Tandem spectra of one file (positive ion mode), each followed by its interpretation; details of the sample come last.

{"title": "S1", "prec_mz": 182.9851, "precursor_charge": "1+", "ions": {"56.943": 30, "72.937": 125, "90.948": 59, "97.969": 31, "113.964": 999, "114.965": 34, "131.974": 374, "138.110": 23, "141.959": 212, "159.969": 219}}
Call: Reads as inorganic or metal-containing ion. tR 0.9 min.

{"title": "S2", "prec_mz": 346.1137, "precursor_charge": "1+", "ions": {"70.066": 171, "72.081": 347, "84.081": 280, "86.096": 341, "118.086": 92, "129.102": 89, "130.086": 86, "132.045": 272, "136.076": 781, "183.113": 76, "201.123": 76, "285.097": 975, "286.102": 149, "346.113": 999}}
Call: Low-mass fragments fit 118.086 C5H12NO2+, 86.096 C5H12N+, 84.081 C5H10N+, 72.081 C4H10N+, 70.066 C4H8N+. Commonly read as 86.096 (leucine or isoleucine immonium), 84.081 (lysine or pipecolate immonium), 70.066 (proline immonium), though other structures fit. tR 0.9 min.

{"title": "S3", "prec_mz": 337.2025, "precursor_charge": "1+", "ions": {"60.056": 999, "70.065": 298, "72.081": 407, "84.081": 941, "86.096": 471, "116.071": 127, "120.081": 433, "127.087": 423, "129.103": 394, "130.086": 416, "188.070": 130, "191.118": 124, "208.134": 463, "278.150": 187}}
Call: Low-mass fragments fit 129.103 C6H13N2O+, 120.081 C8H10N+, 116.071 C5H10NO2+, 86.096 C5H12N+, 84.081 C5H10N+, 72.081 C4H10N+, 70.065 C4H8N+. Commonly read as 120.081 (phenylalanine immonium), 86.096 (leucine or isoleucine immonium), 84.081 (lysine or pipecolate immonium), though other structures fit. tR 1.0 min.

{"title": "S4", "prec_mz": 384.1744, "precursor_charge": "1+", "ions": {"70.065": [295, "C4H8N+"], "84.081": [233, "C5H10N+"], "86.097": [60, "C5H12N+"], "110.071": [73, "C5H8N3+"], "118.086": [289, "C5H12NO2+"], "130.086": [58, "C6H12NO2+"], "136.076": [76, "C8H10NO+"], "156.077": [81, "C6H10N3O2+"], "302.148": 64, "320.160": [199, "C14H23N3NaO4+ (CH2O2 + H2O lost)"], "338.170": [716, "C14H25N3NaO5+ (CH2O2 lost)"], "338.206": 61, "339.174": 208, "384.174": [999, "C15H27N3NaO7+ (precursor)"]}}
Call: Ion formula probably C15H27N3NaO7+. This spectrum alone may not be enough to confirm it. tR 1.0 min.

{"title": "S5", "prec_mz": 295.1621, "precursor_charge": "1+", "ions": {"69.070": [51, "C5H9+"], "70.065": [55, "C4H8N+"], "72.081": [53, "C4H10N+"], "84.081": [116, "C5H10N+"], "86.097": [999, "C5H12N+"], "87.100": 48, "120.081": [59, "C8H10N+"], "129.102": [41, "C6H13N2O+"], "130.086": [64, "C6H12NO2+"], "136.076": 37, "148.004": 155, "182.081": [61, "C9H12NO3+"], "206.118": 38, "295.164": [46, "C13H24N2NaO4+ (precursor)"]}}
Call: Ion formula probably C13H24N2NaO4+. This spectrum alone may not be enough to confirm it. tR 1.0 min.

{"title": "S6", "prec_mz": 267.1338, "precursor_charge": "1+", "ions": {"56.050": [99, "C3H6N+"], "70.065": [49, "C4H8N+"], "72.081": [330, "C4H10N+"], "74.060": [999, "C3H8NO+"], "84.081": [52, "C5H10N+"], "120.081": [320, "C8H10N+"], "122.071": 54, "137.060": [248, "C8H9O2+"], "166.086": [501, "C9H12NO2+"], "179.070": [87, "C10H11O3+ (C3H8N2O lost)"], "221.129": [58, "C12H17N2O2+ (CH2O2 lost)"], "250.144": 442, "251.146": 87, "267.134": [126, "C13H19N2O4+ (precursor)"]}}
Call: Likely H-Thr-Phe-OH, CC(O)C(N)C(=O)NC(Cc1ccccc1)C(=O)O or a close isomer (C13H18N2O4, [M+H]+). Class: Carboxylic acids and derivatives. tR 1.0 min.
Ranked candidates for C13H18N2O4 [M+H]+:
H-Thr-Phe-OH, CC(O)C(N)C(=O)NC(Cc1ccccc1)C(=O)O (81%)
none of these (19%)

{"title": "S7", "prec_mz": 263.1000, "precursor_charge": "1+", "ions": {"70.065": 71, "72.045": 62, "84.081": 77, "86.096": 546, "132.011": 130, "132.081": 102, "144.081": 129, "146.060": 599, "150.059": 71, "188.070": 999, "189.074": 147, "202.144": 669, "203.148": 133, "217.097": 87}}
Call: Low-mass fragments fit 132.081 C9H10N+, 86.096 C5H12N+, 84.081 C5H10N+, 72.045 C3H6NO+, 70.065 C4H8N+. Commonly read as 86.096 (leucine or isoleucine immonium), though other structures fit. tR 1.0 min.

{"title": "S8", "prec_mz": 334.1991, "precursor_charge": "1+", "ions": {"70.065": [187, "C4H8N+"], "72.081": [92, "C4H10N+"], "74.060": [397, "C3H8NO+"], "84.044": [98, "C4H6NO+"], "84.081": [327, "C5H10N+"], "86.096": [550, "C5H12N+"], "87.100": 97, "123.044": [225, "C7H7O2+"], "130.086": [999, "C6H12NO2+"], "157.097": [359, "C7H13N2O2+"], "175.108": [682, "C7H15N2O3+"], "203.103": [538, "C8H15N2O4+"], "233.150": [166, "C10H21N2O4+"], "272.160": [190, "C12H22N3O4+ (C2H6O2 lost)"]}}
Call: Tentatively Thr-Thr-Leu, CC(C)CC(NC(=O)C(NC(=O)C(N)C(C)O)C(C)O)C(=O)O or a related isomer (C14H27N3O6, [M+H]+). Class: Polypeptides. tR 1.0 min.
Ranked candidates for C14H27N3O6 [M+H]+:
Thr-Thr-Leu, CC(C)CC(NC(=O)C(NC(=O)C(N)C(C)O)C(C)O)C(=O)O (15%)
Thr-Thr-Ile, CCC(C)C(NC(=O)C(NC(=O)C(N)C(C)O)C(C)O)C(=O)O (11%)
none of these (74%)

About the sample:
Sample origin: Mus musculus
MS platform: Q Exactive
Preparation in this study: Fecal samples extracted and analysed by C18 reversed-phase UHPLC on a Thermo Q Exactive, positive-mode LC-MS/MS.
Latitude and longitude as deposited: 42.06 N, 87.67 W
Material: feces
Strain: C57BL/6N
Time: before sleep disruption
Method: C18 RP UHPLC, Q Exactive, positive mode
Treatment: sleep disruption
Medium: regular chow diet
Title: ONR MouseStudy
